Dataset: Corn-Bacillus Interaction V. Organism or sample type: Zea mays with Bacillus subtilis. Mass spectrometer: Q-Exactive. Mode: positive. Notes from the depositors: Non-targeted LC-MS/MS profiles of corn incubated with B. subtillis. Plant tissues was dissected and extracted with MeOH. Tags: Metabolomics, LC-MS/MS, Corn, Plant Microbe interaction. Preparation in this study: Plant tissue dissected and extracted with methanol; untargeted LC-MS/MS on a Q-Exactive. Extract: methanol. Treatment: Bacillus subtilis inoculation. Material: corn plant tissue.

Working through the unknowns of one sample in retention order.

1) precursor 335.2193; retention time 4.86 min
335.219 , 1.00 <C18H32NaO4+ precursor> | 81.070 , 0.07 <C6H9+> | 95.086 , 0.07 <C7H11+> | 109.101 , 0.03 <C8H13+> | 83.086 , 0.03 <C6H11+> | 93.070 , 0.03 <C7H9+> | 294.242 , 0.03 | 195.099 , 0.02 <C9H16NaO3+> | 97.101 , 0.02 <C7H13+> | 107.086 , 0.02 <C8H11+>
Ion C18H32NaO4+, likely [M+Na]+ of C18H32O4; structure open. Estimated probability 0.88.

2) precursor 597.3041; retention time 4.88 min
337.274 , 1.00 <C21H37O3+> | 338.277 , 0.27 | 81.070 , 0.20 <C6H9+> | 95.086 , 0.19 <C7H11+> | 109.101 , 0.09 <C8H13+> | 83.086 , 0.08 <C6H11+> | 93.070 , 0.06 <C7H9+> | 97.101 , 0.06 <C7H13+> | 107.086 , 0.05 <C8H11+> | 121.101 , 0.05 <C9H13+>
Tentatively the lipid LPI 18:2 (C27H49O12P, [M+H]+). Estimated probability 0.65.

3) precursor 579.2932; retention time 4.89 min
155.011 , 1.00 <C3H8O5P+> | 337.273 , 0.49 <C21H37O3+> | 81.070 , 0.31 <C6H9+> | 98.984 , 0.30 <H4O4P+> | 95.087 , 0.28 <C7H11+> | 263.242 , 0.18 | 109.103 , 0.15 | 121.103 , 0.14 | 245.231 , 0.13 | 338.282 , 0.11
Ion formula probably C27H48O11P+. Estimated probability 0.81.

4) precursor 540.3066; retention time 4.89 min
104.107 , 1.00 <C5H14NO+> | 481.233 , 0.49 <C23H39NaO7P+> | 146.982 , 0.23 <C2H5NaO4P+> | 86.097 , 0.19 <C5H12N+> | 482.236 , 0.16 | 165.091 , 0.12 <C10H13O2+> | 540.307 , 0.11 <C26H48NNaO7P+ precursor> | 449.251 , 0.07 | 217.123 , 0.07 <C14H17O2+> | 105.110 , 0.06
Ion C26H48NNaO7P+, likely [M+Na]+ of C26H48NO7P; structure open. Likely class: Glycerophospholipids. Estimated probability 0.96.

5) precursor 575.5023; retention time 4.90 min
575.504 , 1.00 <C37H67O4+ precursor> | 95.086 , 0.87 <C7H11+> | 81.070 , 0.80 <C6H9+> | 109.101 , 0.45 <C8H13+> | 83.086 , 0.28 <C6H11+> | 123.117 , 0.23 <C9H15+> | 85.101 , 0.22 <C6H13+> | 93.070 , 0.17 <C7H9+> | 97.101 , 0.15 <C7H13+> | 121.101 , 0.15 <C9H13+>
Ion formula probably C37H67O4+.

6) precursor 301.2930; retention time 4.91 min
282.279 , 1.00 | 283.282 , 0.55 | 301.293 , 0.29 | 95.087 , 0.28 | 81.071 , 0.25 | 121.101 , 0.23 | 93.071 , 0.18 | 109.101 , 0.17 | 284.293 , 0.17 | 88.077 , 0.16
Ion C18H38NO2+, likely [M+H]+ of C18H37NO2; structure open. What was isolated is the M+1 isotope of that ion. Estimated probability 0.89.

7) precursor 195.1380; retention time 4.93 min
178.050 , 1.00 | 81.070 , 1.00 <C6H9+> | 135.044 , 0.75 | 93.070 , 0.74 <C7H9+> | 167.070 , 0.68 | 150.055 , 0.67 | 95.049 , 0.65 <C6H7O+> | 149.133 , 0.40 <C11H17+> | 113.964 , 0.38 | 79.054 , 0.37 <C6H7+>
The ion is C12H19O2+. Estimated probability 1.00.

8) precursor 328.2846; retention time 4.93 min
328.285 , 1.00 <C19H38NO3+ precursor> | 173.117 , 0.89 <C9H17O3+> | 109.101 , 0.73 <C8H13+> | 81.070 , 0.66 <C6H9+> | 95.086 , 0.44 <C7H11+> | 277.216 , 0.44 | 75.064 , 0.42 | 93.070 , 0.41 <C7H9+> | 155.107 , 0.32 <C9H15O2+> | 149.133 , 0.29 <C11H17+>
The ion is C19H38NO3+. A better scan would help confirm this. Estimated probability 0.97.

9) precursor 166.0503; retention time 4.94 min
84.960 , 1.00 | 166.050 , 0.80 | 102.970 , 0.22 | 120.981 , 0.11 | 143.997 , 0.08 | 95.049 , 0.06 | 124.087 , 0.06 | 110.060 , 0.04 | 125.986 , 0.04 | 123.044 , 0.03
Probably not a sample metabolite as such: calcium adduct ion, CaC2H12N3O3+. Estimated probability 0.59.

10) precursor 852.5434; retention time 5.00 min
146.982 , 1.00 <C2H5NaO4P+> | 542.322 , 0.85 | 575.504 , 0.60 | 483.248 , 0.58 | 337.274 , 0.30 | 576.507 , 0.26 | 543.325 , 0.24 | 86.097 , 0.22 <C5H12N+> | 95.086 , 0.19 <C7H11+> | 81.070 , 0.19 <C6H9+>
Ion formula probably C44H80NNaO11P+. Estimated probability 0.78.

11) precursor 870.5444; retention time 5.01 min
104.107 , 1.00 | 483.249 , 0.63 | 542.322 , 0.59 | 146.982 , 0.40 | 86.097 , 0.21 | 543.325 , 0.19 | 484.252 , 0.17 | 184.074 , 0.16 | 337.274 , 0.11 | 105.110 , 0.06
Low-mass fragments fit 104.107 C5H14NO+, 86.097 C5H12N+. Commonly read as 104.107 (choline), though other structures fit.

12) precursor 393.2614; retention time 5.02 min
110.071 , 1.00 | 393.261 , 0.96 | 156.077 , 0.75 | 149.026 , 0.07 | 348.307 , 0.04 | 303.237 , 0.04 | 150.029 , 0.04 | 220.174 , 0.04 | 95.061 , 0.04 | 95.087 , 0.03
Ion formula probably C23H37O5+. A better scan would help confirm this.

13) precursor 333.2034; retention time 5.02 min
333.204 , 1.00 <C18H30NaO4+ precursor> | 95.087 , 0.06 <C7H11+> | 81.071 , 0.06 <C6H9+> | 91.055 , 0.06 <C7H7+> | 98.985 , 0.04 | 109.102 , 0.04 | 173.023 , 0.02 | 107.087 , 0.02 <C8H11+> | 121.102 , 0.02 <C9H13+> | 97.102 , 0.02 <C7H13+>
Tentatively the lipid FA 18:3;O2 (C18H30O4, [M+Na]+). Estimated probability 0.55.

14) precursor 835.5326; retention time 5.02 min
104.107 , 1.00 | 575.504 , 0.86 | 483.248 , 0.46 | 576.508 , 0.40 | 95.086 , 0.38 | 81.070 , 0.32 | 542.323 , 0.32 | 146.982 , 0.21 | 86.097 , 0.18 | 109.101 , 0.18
Low-mass fragments fit 109.101 C8H13+, 104.107 C5H14NO+, 95.086 C7H11+, 86.097 C5H12N+, 81.070 C6H9+. Commonly read as 104.107 (choline), though other structures fit.

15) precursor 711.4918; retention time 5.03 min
599.504 , 1.00 <C39H67O4+> | 81.070 , 0.64 <C6H9+> | 600.508 , 0.57 | 95.086 , 0.55 <C7H11+> | 109.101 , 0.24 <C8H13+> | 93.070 , 0.19 <C7H9+> | 123.118 , 0.15 | 79.055 , 0.15 <C6H7+> | 169.026 , 0.14 <C4H10O5P+> | 601.515 , 0.14
Tentatively CCCCCC=CCC=CCCCCCCCC(=O)OCC(COP(=O)(O)OC)OC(=O)CCCCCCCC=CCC=CCCCCC or a related isomer (C40H71O8P, [M+H]+). Estimated probability 0.56.
Ranked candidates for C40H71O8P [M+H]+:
  CCCCCC=CCC=CCCCCCCCC(=O)OCC(COP(=O)(O)OC)OC(=O)CCCCCCCC=CCC=CCCCCC, p=0.56
  something else, p=0.44

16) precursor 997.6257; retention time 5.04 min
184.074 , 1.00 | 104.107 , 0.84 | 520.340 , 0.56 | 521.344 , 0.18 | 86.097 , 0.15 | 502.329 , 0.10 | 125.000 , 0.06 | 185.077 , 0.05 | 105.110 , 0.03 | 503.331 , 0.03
Low-mass fragments fit 104.107 C5H14NO+, 86.097 C5H12N+. Commonly read as 104.107 (choline), though other structures fit.

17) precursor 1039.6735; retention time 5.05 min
184.073 , 1.00 <C5H15NO4P+> | 104.107 , 0.92 <C5H14NO+> | 520.340 , 0.50 | 86.097 , 0.15 <C5H12N+> | 521.343 , 0.14 | 502.329 , 0.09 | 125.000 , 0.06 <C2H6O4P+> | 105.110 , 0.05 | 185.077 , 0.05
Ion formula probably C52H101N2O14P2+. Estimated probability 0.84.

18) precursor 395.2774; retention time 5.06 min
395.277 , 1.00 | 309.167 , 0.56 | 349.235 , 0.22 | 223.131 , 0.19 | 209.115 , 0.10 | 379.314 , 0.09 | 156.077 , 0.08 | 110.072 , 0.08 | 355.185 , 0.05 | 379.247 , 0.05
Ion formula probably C23H39O5+. A better scan would help confirm this.

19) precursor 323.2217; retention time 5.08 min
209.118 , 1.00 <C12H17O3+> | 237.112 , 0.93 <C13H17O4+> | 109.101 , 0.79 <C8H13+> | 323.223 , 0.33 <C19H31O4+ precursor> | 291.195 , 0.31 <C18H27O3+> | 99.081 , 0.30 <C6H11O+> | 81.070 , 0.27 <C6H9+> | 125.096 , 0.22 <C8H13O+> | 131.086 , 0.21 <C10H11+> | 95.086 , 0.21 <C7H11+>
Ion formula probably C19H31O4+. Estimated probability 0.83.

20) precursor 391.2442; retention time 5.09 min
391.246 , 1.00 <C21H36NaO5+ precursor> | 149.024 , 0.36 <C8H5O3+> | 150.027 , 0.04 | 167.034 , 0.04 <C8H7O4+> | 125.096 , 0.02 <C8H13O+> | 277.221 , 0.02 | 133.063 , 0.02 <C7H10NaO+> | 95.086 , 0.02 <C7H11+> | 99.081 , 0.02 <C6H11O+> | 355.187 , 0.02
Ion formula probably C21H36NaO5+. Estimated probability 0.72.

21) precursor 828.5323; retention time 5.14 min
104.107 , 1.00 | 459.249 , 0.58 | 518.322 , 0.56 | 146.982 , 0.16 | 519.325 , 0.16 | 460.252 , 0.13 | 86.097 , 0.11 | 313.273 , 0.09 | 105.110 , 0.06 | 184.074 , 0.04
Low-mass fragments fit 104.107 C5H14NO+, 86.097 C5H12N+. Commonly read as 104.107 (choline), though other structures fit.

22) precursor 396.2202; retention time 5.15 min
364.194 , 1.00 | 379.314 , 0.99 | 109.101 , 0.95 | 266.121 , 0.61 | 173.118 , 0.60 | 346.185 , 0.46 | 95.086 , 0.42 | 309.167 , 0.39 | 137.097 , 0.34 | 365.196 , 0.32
Precursor loses CH4O to 364.194. Low-mass fragments fit 137.097 C9H13O+, 109.101 C8H13+, 95.086 C7H11+.

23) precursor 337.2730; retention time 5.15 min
337.274 , 1.00 <C21H37O3+ precursor> | 81.070 , 0.67 <C6H9+> | 95.086 , 0.65 <C7H11+> | 109.101 , 0.39 <C8H13+> | 83.086 , 0.27 <C6H11+> | 93.070 , 0.20 <C7H9+> | 97.101 , 0.15 <C7H13+> | 107.086 , 0.14 <C8H11+> | 123.117 , 0.14 <C9H15+> | 119.086 , 0.13 <C9H11+>
Tentatively the lipid MG 18:2 (C21H38O4, [M+H-H2O]+). Estimated probability 0.58.

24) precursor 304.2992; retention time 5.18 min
304.299 , 1.00 <C21H38N+ precursor> | 91.054 , 0.48 <C7H7+> | 212.237 , 0.27 <C14H30N+> | 213.241 , 0.05 | 92.058 , 0.04 | 285.298 , 0.02
Likely Benzododecinium, CCCCCCCCCCCC[N+](C)(C)Cc1ccccc1 or a close isomer (C21H38N, [M]+). Likely class: Benzene and substituted derivatives. Estimated probability 0.80.
Ranked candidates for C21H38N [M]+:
  Benzododecinium, CCCCCCCCCCCC[N+](C)(C)Cc1ccccc1, p=0.80
  something else, p=0.20

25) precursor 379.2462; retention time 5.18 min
379.246 , 1.00 <C20H36NaO5+ precursor> | 89.061 , 0.05 | 173.118 , 0.02 <C9H17O3+> | 109.101 , 0.02 <C8H13+> | 133.086 , 0.02 | 82.945 , 0.02 | 207.069 , 0.02 | 315.179 , 0.02 | 118.088 , 0.01 | 85.102 , 0.01 <C6H13+>
Ion C20H36NaO5+, likely [M+Na]+ of C20H36O5; structure open. A better scan would help confirm this. Estimated probability 0.90.

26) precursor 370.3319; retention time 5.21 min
116.107 , 1.00 <C6H14NO+> | 370.332 , 0.70 <C22H44NO3+ precursor> | 298.274 , 0.54 <C18H36NO2+> | 280.263 , 0.51 <C18H34NO+> | 95.086 , 0.20 <C7H11+> | 81.070 , 0.18 <C6H9+> | 281.267 , 0.12 | 299.277 , 0.12 | 109.101 , 0.11 <C8H13+> | 83.086 , 0.07 <C6H11+>
Tentatively the lipid Cer 22:1;O2 (C22H43NO3, [M+H]+). Estimated probability 0.61.

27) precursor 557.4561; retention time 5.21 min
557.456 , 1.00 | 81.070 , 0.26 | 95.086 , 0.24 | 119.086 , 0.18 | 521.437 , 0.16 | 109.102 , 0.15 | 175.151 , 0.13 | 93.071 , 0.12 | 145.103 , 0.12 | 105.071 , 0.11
Precursor loses 2 H2O to 521.437. Low-mass fragments fit 119.086 C9H11+, 109.102 C8H13+, 95.086 C7H11+, 93.071 C7H9+, 81.070 C6H9+.

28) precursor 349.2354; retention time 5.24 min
349.235 , 1.00 <C19H34NaO4+ precursor> | 141.056 , 0.02 | 95.087 , 0.01 <C7H11+> | 81.071 , 0.01 <C6H9+> | 209.118 , 0.01 <C12H17O3+> | 109.102 , 0.01 <C8H13+>
Ion formula probably C19H34NaO4+. Estimated probability 0.50.

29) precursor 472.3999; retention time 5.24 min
472.400 , 1.00 <C27H54NO5+ precursor> | 216.160 , 0.92 <C11H22NO3+> | 300.289 , 0.55 <C18H38NO2+> | 282.279 , 0.48 <C18H36NO+> | 134.982 , 0.42 | 198.149 , 0.18 <C11H20NO2+> | 338.277 , 0.15 | 217.163 , 0.13 | 301.293 , 0.12 | 95.086 , 0.11 <C7H11+>
Ion formula probably C27H54NO5+. Estimated probability 0.63.

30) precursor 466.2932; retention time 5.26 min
337.274 , 1.00 <C21H37O3+> | 169.026 , 0.38 <C4H10O5P+> | 338.277 , 0.29 | 113.000 , 0.19 <CH6O4P+> | 81.070 , 0.19 <C6H9+> | 95.086 , 0.18 <C7H11+> | 109.101 , 0.10 <C8H13+> | 83.086 , 0.07 <C6H11+> | 93.070 , 0.06 <C7H9+> | 121.101 , 0.05 <C9H13+>
Tentatively CCCCCC=CCC=CCCCCCCCC(=O)OCC(O)COP(=O)(O)OC or a related isomer (C22H41O7P, [M+NH4]+). Likely class: Glycerophospholipids. Estimated probability 0.51.
Ranked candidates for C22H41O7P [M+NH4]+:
  CCCCCC=CCC=CCCCCCCCC(=O)OCC(O)COP(=O)(O)OC, p=0.51
  CCCCCC=CCC=CCCCCCCCC(=O)OC(CO)COP(=O)(O)OC (in silico), p=0.04
  something else, p=0.45

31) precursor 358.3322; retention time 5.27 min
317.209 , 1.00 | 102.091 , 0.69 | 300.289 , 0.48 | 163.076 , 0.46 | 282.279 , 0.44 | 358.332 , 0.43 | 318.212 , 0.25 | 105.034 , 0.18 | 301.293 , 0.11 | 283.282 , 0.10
Ion C21H44NO3+, likely [M+H]+ of C21H43NO3; structure open.

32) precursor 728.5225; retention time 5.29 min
599.504 , 1.00 <C39H67O4+> | 600.507 , 0.53 | 81.070 , 0.49 <C6H9+> | 95.086 , 0.45 <C7H11+> | 109.101 , 0.20 <C8H13+> | 93.070 , 0.15 <C7H9+> | 601.514 , 0.13 | 169.026 , 0.13 <C4H10O5P+> | 123.117 , 0.12 <C9H15+> | 107.086 , 0.12 <C8H11+>
Likely CCCCCC=CCC=CCCCCCCCC(=O)OCC(COP(=O)(O)OC)OC(=O)CCCCCCCC=CCC=CCCCCC or a close isomer (C40H71O8P, [M+NH4]+). Estimated probability 0.72.
Ranked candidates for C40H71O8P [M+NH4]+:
  CCCCCC=CCC=CCCCCCCCC(=O)OCC(COP(=O)(O)OC)OC(=O)CCCCCCCC=CCC=CCCCCC, p=0.72
  CCC=CCC=CCC=CCCCCCCCCCC(=O)OC(COC(=O)CCCCCCCC=CCCCCCC)COP(=O)(O)OC, p=0.03
  something else, p=0.25

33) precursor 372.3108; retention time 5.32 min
116.071 , 1.00 <C5H10NO2+> | 133.061 , 0.80 | 95.086 , 0.40 <C7H11+> | 88.039 , 0.40 <C3H6NO2+> | 87.055 , 0.37 | 81.070 , 0.29 <C6H9+> | 109.101 , 0.26 <C8H13+> | 354.271 , 0.20 | 177.166 , 0.14 | 355.278 , 0.14
Ion formula probably C21H42NO4+. Estimated probability 0.89.

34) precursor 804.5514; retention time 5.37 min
146.982 , 1.00 <C2H5NaO4P+> | 86.097 , 0.43 <C5H12N+> | 621.486 , 0.39 | 745.479 , 0.21 <C41H71NaO8P+> | 622.489 , 0.19 | 804.552 , 0.16 <C44H80NNaO8P+ precursor> | 81.070 , 0.13 <C6H9+> | 746.482 , 0.11 <C41H72NaO8P+•> | 95.086 , 0.10 <C7H11+> | 599.504 , 0.07
Tentatively the lipid PC 36:4 (C44H80NO8P, [M+Na]+). Estimated probability 0.60.
